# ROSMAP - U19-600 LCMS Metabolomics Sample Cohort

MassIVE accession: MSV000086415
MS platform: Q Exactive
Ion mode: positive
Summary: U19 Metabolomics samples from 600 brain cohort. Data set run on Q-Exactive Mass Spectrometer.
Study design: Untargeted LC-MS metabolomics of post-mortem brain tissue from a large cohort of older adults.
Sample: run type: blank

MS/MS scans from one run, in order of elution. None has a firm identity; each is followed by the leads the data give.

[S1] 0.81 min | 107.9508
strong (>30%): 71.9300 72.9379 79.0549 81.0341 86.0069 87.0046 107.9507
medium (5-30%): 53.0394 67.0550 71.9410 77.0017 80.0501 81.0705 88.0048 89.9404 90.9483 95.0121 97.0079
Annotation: Precursor loses H2O to 89.9404, 2 H2O to 71.9300.

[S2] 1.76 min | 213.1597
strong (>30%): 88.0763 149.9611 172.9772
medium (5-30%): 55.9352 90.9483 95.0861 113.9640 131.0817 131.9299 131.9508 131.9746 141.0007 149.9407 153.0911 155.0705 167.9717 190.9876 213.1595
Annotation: Ion formula probably C11H21N2O2+. Much of the strong signal is not assigned to this ion.

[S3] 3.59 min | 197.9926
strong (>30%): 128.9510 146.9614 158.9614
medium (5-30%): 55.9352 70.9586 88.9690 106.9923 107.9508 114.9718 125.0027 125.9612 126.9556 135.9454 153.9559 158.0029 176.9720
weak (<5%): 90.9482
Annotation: Likely inorganic or metal-containing ion.

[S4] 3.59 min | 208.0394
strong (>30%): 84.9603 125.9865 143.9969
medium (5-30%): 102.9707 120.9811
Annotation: Likely calcium adduct ion: CaC7H10N3O2+.

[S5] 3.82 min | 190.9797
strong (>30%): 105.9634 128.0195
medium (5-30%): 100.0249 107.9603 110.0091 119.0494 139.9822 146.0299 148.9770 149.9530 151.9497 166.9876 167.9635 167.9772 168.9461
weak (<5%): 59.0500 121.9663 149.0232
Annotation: Likely inorganic or metal-containing ion. This scan alone may not settle the call.

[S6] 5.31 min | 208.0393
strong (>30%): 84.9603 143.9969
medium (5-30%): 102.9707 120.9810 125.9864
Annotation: Likely calcium adduct ion: CaC7H10N3O2+.

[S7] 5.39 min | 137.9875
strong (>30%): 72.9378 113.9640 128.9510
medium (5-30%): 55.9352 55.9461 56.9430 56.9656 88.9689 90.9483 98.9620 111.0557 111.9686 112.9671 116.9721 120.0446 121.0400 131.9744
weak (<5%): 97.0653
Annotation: Likely inorganic or metal-containing ion.

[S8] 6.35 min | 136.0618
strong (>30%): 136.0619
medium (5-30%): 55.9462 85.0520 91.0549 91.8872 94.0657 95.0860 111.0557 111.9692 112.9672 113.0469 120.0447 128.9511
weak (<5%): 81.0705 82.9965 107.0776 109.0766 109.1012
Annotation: Ion formula probably C5H6N5+. The call may need more than this one scan.

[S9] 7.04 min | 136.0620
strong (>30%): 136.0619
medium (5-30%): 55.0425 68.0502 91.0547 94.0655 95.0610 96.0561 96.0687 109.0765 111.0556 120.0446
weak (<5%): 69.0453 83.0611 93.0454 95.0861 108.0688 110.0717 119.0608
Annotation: The ion is C5H6N5+. This scan alone may not settle the call.

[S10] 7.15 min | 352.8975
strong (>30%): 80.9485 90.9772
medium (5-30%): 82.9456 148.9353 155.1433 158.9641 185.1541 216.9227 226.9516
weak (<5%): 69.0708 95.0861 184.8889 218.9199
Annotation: Likely inorganic or metal-containing ion.

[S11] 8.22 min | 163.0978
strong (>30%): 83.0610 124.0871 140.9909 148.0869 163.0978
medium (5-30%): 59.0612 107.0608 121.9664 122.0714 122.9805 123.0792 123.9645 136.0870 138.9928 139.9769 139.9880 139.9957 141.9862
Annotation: Ion formula probably C8H11N4+.

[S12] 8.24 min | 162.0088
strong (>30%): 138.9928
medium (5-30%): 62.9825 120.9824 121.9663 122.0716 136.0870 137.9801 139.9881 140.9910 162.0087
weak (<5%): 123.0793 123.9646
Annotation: Unknown.

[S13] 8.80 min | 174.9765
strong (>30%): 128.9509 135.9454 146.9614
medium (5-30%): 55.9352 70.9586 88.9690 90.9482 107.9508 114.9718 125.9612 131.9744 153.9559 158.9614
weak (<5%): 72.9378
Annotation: Likely inorganic or metal-containing ion.

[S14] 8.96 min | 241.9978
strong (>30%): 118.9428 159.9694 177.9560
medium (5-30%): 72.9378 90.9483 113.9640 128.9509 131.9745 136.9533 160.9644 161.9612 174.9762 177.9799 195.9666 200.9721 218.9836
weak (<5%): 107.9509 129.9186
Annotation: Likely inorganic or metal-containing ion.

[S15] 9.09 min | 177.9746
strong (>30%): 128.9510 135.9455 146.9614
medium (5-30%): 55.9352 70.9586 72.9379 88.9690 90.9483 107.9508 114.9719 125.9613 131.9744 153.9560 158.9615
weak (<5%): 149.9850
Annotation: Likely inorganic or metal-containing ion.

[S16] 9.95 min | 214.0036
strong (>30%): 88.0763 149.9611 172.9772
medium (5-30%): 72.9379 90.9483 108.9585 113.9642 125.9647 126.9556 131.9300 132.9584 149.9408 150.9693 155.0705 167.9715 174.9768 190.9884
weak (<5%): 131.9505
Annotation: Likely inorganic or metal-containing ion.
